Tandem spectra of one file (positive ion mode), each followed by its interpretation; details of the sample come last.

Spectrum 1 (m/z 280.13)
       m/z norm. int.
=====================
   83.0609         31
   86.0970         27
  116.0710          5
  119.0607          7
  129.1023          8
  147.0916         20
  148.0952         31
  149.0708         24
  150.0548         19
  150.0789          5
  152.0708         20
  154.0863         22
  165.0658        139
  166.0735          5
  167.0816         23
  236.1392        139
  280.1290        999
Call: By mass alone: 167.0816 C8H11N2O2+, 154.0863 C8H12NO2+, 152.0708 C8H10NO2+, 147.0916 C9H11N2+, 129.1023 C6H13N2O+, 86.0970 C5H12N+, 83.0609 C4H7N2+. Formula: undetermined. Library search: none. Observed at 2.6 min.

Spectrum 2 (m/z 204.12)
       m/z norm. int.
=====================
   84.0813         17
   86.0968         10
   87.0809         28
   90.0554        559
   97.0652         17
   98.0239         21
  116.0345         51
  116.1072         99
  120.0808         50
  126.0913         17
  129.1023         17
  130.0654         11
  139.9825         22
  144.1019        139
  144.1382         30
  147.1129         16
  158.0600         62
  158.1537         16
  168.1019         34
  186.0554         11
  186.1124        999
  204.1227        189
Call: Formula: undetermined. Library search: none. Observed at 2.6 min.

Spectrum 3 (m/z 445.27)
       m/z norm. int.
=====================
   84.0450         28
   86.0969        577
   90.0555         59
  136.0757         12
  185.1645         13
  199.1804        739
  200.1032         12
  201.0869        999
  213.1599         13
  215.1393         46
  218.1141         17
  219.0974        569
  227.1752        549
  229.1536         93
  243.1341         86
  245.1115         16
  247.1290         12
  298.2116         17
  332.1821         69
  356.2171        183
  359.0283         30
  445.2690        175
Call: By mass alone: 90.0555 C3H8NO2+, 86.0969 C5H12N+. Formula: undetermined. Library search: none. Observed at 2.6 min.

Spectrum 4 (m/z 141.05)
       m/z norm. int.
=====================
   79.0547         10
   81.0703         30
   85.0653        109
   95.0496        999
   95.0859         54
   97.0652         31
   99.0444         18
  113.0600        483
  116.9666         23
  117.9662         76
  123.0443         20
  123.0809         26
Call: Formula: undetermined. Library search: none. Observed at 2.7 min.

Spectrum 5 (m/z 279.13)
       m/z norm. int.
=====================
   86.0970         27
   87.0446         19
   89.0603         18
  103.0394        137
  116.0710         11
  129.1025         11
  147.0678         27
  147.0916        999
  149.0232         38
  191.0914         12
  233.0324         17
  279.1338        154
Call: By mass alone: 103.0394 C4H7O3+. Formula: undetermined. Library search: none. Observed at 2.7 min.

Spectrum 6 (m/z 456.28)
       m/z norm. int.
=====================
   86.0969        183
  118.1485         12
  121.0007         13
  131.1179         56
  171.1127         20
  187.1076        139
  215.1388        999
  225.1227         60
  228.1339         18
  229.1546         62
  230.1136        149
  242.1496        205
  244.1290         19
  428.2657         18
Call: By mass alone: 131.1179 C6H15N2O+, 86.0969 C5H12N+. Formula: undetermined. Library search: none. Observed at 2.7 min.

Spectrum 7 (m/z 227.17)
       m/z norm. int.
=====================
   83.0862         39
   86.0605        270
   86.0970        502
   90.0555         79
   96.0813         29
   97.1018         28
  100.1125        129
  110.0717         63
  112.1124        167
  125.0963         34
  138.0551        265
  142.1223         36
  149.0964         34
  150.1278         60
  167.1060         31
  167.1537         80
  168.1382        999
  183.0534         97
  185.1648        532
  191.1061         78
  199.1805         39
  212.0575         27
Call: Formula: undetermined. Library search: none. Observed at 2.7 min.

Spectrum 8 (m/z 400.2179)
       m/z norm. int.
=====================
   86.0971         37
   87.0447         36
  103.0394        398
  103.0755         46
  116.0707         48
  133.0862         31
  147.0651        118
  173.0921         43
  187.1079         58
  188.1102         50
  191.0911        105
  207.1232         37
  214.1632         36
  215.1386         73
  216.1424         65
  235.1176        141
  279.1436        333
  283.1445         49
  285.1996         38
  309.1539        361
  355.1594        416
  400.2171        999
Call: By mass alone: 173.0921 C7H13N2O3+, 147.0651 C6H11O4+, 133.0862 C6H13O3+, 116.0707 C5H10NO2+, 103.0755 C5H11O2+, 103.0394 C4H7O3+, 87.0447 C4H7O2+. Formula: undetermined. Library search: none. Observed at 2.8 min.

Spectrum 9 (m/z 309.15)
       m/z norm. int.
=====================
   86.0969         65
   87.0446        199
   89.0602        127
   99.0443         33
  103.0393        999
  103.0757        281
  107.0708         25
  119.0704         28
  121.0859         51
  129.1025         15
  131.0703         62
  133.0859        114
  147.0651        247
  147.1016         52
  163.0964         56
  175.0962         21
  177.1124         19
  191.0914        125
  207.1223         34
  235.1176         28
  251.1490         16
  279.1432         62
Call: By mass alone: 147.1016 C7H15O3+, 133.0859 C6H13O3+, 131.0703 C6H11O3+, 121.0859 C5H13O3+, 103.0757 C5H11O2+, 103.0393 C4H7O3+, 89.0602 C4H9O2+, 87.0446 C4H7O2+, 86.0969 C5H12N+. Formula: undetermined. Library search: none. Observed at 2.8 min.

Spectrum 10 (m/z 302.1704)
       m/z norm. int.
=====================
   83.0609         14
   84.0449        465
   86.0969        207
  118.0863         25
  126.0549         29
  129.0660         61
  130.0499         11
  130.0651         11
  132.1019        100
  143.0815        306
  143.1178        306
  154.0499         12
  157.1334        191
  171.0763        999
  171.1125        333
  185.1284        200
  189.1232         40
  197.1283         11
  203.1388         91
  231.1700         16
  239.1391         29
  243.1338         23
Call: By mass alone: 171.1125 C8H15N2O2+, 171.0763 C7H11N2O3+, 157.1334 C8H17N2O+, 143.1178 C7H15N2O+, 143.0815 C6H11N2O2+, 132.1019 C6H14NO2+, 129.0660 C5H9N2O2+, 86.0969 C5H12N+, 84.0449 C4H6NO+. Formula: undetermined. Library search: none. Observed at 2.8 min.

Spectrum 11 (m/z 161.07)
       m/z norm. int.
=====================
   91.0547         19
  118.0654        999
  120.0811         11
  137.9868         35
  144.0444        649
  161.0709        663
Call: By mass alone: 118.0654 C8H8N+. Formula: undetermined. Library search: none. Observed at 2.8 min.

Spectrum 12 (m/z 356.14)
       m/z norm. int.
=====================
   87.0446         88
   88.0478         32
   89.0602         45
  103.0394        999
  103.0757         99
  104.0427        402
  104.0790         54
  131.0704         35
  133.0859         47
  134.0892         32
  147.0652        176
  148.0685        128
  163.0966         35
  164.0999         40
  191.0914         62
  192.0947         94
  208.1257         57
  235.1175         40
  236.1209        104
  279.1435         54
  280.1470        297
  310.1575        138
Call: By mass alone: 147.0652 C6H11O4+, 103.0757 C5H11O2+, 103.0394 C4H7O3+, 87.0446 C4H7O2+. Formula: undetermined. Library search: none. Observed at 2.8 min.

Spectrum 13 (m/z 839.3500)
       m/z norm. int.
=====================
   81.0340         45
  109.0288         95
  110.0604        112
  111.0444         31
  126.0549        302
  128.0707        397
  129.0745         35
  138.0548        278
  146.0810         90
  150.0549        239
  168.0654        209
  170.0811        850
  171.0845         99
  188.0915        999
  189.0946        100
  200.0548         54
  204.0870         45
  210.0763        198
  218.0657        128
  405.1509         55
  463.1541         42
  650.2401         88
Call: By mass alone: 170.0811 C8H12NO3+, 168.0654 C8H10NO3+, 146.0810 C6H12NO3+, 138.0548 C7H8NO2+, 128.0707 C6H10NO2+, 126.0549 C6H8NO2+, 110.0604 C6H8NO+, 109.0288 C6H5O2+. Formula: undetermined. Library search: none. Observed at 2.8 min.

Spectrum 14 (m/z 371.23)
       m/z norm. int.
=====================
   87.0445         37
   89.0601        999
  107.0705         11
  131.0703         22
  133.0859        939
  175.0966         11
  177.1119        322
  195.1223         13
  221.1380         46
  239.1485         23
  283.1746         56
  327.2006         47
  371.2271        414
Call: By mass alone: 133.0859 C6H13O3+, 89.0601 C4H9O2+. Formula: undetermined. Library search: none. Observed at 2.9 min.

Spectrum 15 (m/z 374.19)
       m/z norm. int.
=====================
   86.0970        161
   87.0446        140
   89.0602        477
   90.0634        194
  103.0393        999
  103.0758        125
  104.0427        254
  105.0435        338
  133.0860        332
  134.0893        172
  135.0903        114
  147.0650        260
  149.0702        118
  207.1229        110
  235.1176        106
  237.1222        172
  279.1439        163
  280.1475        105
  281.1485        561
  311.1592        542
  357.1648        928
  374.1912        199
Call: By mass alone: 133.0860 C6H13O3+, 103.0758 C5H11O2+, 103.0393 C4H7O3+, 89.0602 C4H9O2+, 87.0446 C4H7O2+, 86.0970 C5H12N+. Formula: undetermined. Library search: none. Observed at 2.9 min.

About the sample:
Organism or sample type: Homo sapiens
Acquired on: Q Exactive
This injection: method: Q Exactive; material: feces
Title: AMG SeedGrant
